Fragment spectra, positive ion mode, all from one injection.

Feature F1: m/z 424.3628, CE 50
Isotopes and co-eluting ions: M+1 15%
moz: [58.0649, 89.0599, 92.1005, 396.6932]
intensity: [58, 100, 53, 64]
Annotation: Best ion formula, uncertain: C22H50NO6+. A better scan would help confirm this. Eluted at 174 s.

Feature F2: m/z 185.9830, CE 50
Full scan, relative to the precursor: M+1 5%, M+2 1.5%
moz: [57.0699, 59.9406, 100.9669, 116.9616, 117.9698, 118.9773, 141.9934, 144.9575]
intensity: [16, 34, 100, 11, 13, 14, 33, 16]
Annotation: Reads as inorganic or metal-containing ion. Eluted at 175 s.

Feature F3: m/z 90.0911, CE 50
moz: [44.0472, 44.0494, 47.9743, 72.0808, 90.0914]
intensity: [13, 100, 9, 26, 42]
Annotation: C4H12NO+; most likely C4H11NO as [M+H]+. No structure assigned. The spectrum may be mixed. Eluted at 171 s.
Peaks: m/z 90.0914 C4H12NO+ precursor; m/z 72.0808 C4H10N+ loss of H2O; m/z 44.0494 C2H6N+ loss of C2H6O
Ranked candidates for C4H11NO [M+H]+: Dimethylethanolamine, CN(C)CCO, p=0.30; 2-(ethylamino)ethanol, CCNCCO, p=0.08; something else, p=0.62

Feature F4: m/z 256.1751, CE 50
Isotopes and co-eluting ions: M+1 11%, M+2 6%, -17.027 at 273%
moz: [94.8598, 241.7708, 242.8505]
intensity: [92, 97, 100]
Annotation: The ion is C10H26NO6+. Another ion of the same compound would help confirm this. Some main peaks are unassigned, so the spectrum may be mixed. Eluted at 176 s.

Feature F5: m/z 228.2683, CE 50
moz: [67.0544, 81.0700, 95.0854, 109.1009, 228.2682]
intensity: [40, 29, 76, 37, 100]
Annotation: The ion is C15H34N+. The spectrum may be mixed. Eluted at 174 s.

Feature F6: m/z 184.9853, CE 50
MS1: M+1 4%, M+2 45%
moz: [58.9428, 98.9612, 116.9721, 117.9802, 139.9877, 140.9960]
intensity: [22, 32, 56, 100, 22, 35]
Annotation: Reads as inorganic or metal-containing ion. Eluted at 171 s.

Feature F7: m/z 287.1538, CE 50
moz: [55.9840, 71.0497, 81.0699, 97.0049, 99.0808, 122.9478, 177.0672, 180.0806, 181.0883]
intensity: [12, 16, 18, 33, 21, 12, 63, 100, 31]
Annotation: No formula scored well. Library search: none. The spectrum may be mixed. Eluted at 170 s.

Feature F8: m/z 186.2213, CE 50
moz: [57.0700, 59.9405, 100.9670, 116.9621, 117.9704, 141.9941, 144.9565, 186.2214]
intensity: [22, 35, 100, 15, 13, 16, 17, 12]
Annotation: Best ion formula, uncertain: C12H28N+. Some main peaks are unassigned, so the spectrum may be mixed. The spectrum may be mixed. Eluted at 177 s.

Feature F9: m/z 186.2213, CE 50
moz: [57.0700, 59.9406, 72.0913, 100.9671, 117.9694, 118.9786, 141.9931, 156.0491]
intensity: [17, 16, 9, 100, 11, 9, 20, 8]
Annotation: Best ion formula, uncertain: C12H28N+. Some main peaks are unassigned, so the spectrum may be mixed. The spectrum may be mixed. Eluted at 173 s.

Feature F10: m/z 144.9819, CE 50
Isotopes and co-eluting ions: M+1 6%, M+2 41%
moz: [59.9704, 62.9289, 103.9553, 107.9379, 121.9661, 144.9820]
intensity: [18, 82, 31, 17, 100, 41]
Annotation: Reads as inorganic or metal-containing ion. Eluted at 174 s.

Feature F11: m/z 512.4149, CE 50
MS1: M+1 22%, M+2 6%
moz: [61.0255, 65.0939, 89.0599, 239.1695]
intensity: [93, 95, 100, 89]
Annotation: Best ion formula, uncertain: C26H58NO8+. A better scan would help confirm this. Some main peaks are unassigned, so the spectrum may be mixed. Eluted at 175 s.

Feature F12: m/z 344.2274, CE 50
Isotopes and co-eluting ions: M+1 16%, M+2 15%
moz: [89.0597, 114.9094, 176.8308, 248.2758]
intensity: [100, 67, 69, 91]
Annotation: [M+NH4]+ of C14H30O8; a weak lead is heptaethylene glycol, OCCOCCOCCOCCOCCOCCOCCO or something close to it. Some main peaks are unassigned, so the spectrum may be mixed. Eluted at 173 s.

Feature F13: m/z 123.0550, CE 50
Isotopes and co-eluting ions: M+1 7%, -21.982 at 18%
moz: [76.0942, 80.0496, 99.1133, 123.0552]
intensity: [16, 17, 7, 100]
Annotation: C6H7N2O+; most likely C6H6N2O as [M+H]+. No structure assigned. Eluted at 175 s.

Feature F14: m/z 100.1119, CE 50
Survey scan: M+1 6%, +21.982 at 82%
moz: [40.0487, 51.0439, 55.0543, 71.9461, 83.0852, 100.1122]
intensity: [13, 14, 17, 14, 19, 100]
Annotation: The ion is C6H14N+. Eluted at 174 s.

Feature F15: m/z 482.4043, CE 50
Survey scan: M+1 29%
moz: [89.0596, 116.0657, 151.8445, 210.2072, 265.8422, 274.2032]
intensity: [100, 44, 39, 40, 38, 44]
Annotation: Best ion formula, uncertain: C25H56NO7+. A better scan would help confirm this. Some main peaks are unassigned, so the spectrum may be mixed. Eluted at 170 s.

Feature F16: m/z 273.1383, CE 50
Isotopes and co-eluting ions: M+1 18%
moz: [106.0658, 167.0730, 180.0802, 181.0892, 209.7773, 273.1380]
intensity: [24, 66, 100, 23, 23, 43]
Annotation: Best ion formula, uncertain: C19H17N2+. Eluted at 176 s.
Peaks: m/z 273.1380 C19H17N2+ precursor; m/z 181.0892 C13H11N+•; m/z 180.0802 C13H10N+ loss of C6H7N; m/z 167.0730 C12H9N+•; m/z 106.0658 C7H8N+ loss of C12H9N

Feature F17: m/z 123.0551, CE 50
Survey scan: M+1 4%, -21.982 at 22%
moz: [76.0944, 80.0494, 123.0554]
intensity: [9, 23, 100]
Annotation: C6H7N2O+; most likely C6H6N2O as [M+H]+. No structure assigned. A better scan would help confirm this. Eluted at 170 s.
Peaks: m/z 123.0554 C6H7N2O+ precursor; m/z 80.0494 C5H6N+ loss of HNCO
Ranked candidates for C6H6N2O [M+H]+: Nicotinamide, NC(=O)c1cccnc1, p=0.43; Isonicotinamide, NC(=O)c1ccncc1, p=0.13; 4H-pyrrolo[1,2-e][1,2,5]oxadiazine, C1=NOc2cccn2C1, p=0.06; something else, p=0.38

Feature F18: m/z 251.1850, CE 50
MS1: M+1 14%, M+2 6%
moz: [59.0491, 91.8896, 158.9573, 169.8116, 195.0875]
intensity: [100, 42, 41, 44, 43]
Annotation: The ion is C12H27O5+. A better scan would help confirm this. Some main peaks are unassigned, so the spectrum may be mixed. Eluted at 174 s.

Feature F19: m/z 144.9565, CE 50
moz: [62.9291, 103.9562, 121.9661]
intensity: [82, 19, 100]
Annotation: Reads as inorganic or metal-containing ion. The spectrum may be mixed. Eluted at 172 s.

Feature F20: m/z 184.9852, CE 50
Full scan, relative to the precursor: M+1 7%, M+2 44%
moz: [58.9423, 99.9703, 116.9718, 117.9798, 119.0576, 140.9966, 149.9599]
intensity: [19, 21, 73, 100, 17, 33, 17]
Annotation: Reads as inorganic or metal-containing ion. Eluted at 175 s.

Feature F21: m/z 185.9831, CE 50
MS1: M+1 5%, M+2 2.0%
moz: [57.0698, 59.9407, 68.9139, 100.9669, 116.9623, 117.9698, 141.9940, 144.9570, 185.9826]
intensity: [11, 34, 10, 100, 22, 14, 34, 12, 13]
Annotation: Reads as inorganic or metal-containing ion. Eluted at 171 s.

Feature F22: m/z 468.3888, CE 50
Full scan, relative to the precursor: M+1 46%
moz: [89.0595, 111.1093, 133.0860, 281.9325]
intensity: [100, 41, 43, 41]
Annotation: [M+NH4]+ of C24H50O7; a weak lead is Hexaethylene glycol monododecyl ether, CCCCCCCCCCCCOCCOCCOCCOCCOCCOCCO or something close to it. A better scan would help confirm this. Eluted at 172 s.
Ranked candidates for C24H50O7 [M+NH4]+: Hexaethylene glycol monododecyl ether, CCCCCCCCCCCCOCCOCCOCCOCCOCCOCCO, p=0.25; something else, p=0.75

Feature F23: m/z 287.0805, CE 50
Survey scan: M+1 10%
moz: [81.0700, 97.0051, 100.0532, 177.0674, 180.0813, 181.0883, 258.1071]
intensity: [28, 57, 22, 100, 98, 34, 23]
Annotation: Best ion formula, uncertain: C9H21O6P2+. Eluted at 172 s.
Peaks: m/z 177.0674 C7H14O3P+ loss of C2H7O3P; m/z 97.0051 CH6O3P+ loss of C8H15O3P; m/z 81.0700 C6H9+
Ranked candidates for C9H20O6P2 [M+H]+: CCC1(COP(C)(=O)OC)COP(C)(=O)OC1, p=0.37; something else, p=0.63

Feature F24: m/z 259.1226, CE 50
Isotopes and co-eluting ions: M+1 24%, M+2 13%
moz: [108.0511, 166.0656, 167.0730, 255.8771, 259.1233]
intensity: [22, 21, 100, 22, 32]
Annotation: Best ion formula, uncertain: C18H15N2+. Eluted at 173 s.
Peaks: m/z 259.1233 C18H15N2+ precursor; m/z 167.0730 C12H9N+•; m/z 166.0656 C12H8N+ loss of C6H7N
Ranked candidates for C18H14N2 [M+H]+: 4-carbazol-9-ylaniline, Nc1ccc(-n2c3ccccc3c3ccccc32)cc1, p=0.18; N-phenyl-5H-indeno[1,2-b]pyridin-5-amine, c1ccc(NC2c3ccccc3-c3ncccc32)cc1, p=0.05; something else, p=0.77

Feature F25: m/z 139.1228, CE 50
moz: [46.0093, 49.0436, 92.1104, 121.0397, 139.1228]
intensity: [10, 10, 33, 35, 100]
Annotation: The ion is C8H15N2+. A better scan would help confirm this. The spectrum may be mixed. Eluted at 173 s.

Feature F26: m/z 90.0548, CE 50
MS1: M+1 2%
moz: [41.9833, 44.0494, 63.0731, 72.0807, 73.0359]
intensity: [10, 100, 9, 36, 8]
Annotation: C3H8NO2+; most likely C3H7NO2 as [M+H]+. No structure assigned. A better scan would help confirm this. Eluted at 173 s.
Peaks: m/z 44.0494 C2H6N+ loss of CH2O2
Ranked candidates for C3H7NO2 [M+H]+: Alanine, CC(N)C(=O)O, p=0.13; beta-Alanine, NCCC(=O)O, p=0.03; Sarcosine, CNCC(=O)O, p=0.03; something else, p=0.81

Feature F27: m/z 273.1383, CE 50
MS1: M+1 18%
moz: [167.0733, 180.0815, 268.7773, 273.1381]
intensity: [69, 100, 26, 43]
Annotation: Best ion formula, uncertain: C19H17N2+. Eluted at 172 s.
Peaks: m/z 273.1381 C19H17N2+ precursor; m/z 180.0815 C13H10N+ loss of C6H7N; m/z 167.0733 C12H9N+•
Ranked candidates for C19H16N2 [M+H]+: N,N'-diphenylbenzenecarboximidamide, c1ccc(N=C(Nc2ccccc2)c2ccccc2)cc1, p=0.18; N-(benzhydrylideneamino)aniline, c1ccc(NN=C(c2ccccc2)c2ccccc2)cc1, p=0.04; something else, p=0.78

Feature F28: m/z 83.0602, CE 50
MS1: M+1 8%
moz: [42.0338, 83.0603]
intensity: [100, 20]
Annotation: The ion is C4H7N2+. A better scan would help confirm this. Eluted at 175 s.
Peaks: m/z 83.0603 C4H7N2+ precursor; m/z 42.0338 C2H4N+ loss of C2H3N

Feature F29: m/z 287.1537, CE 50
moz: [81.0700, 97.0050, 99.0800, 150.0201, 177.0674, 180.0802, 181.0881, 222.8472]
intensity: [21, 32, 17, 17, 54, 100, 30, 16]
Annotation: No formula scored well. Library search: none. The spectrum may be mixed. Eluted at 176 s.

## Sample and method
MS platform: Thermo Orbitrap Exploris 240
Run type: blank
Dataset: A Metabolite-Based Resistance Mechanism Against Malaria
